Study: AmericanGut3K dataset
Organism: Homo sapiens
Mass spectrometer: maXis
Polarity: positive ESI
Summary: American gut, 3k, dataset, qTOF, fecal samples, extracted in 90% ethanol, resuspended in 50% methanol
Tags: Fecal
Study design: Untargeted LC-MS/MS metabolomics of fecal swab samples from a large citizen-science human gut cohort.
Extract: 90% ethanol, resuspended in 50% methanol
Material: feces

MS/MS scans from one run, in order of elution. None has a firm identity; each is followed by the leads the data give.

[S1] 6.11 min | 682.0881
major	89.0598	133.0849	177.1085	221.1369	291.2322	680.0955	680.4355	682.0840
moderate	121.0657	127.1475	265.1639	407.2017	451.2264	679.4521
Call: By mass alone: 127.1475 C9H19+, 89.0598 C4H9O2+.

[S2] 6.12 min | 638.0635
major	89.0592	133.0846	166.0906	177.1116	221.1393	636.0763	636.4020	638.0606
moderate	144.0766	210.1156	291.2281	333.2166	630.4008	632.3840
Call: By mass alone: 89.0592 C4H9O2+.

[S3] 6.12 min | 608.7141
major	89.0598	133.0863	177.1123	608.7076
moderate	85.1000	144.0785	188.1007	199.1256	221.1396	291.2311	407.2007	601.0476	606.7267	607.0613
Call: By mass alone: 133.0863 C6H13O3+, 89.0598 C4H9O2+, 85.1000 C6H13+.
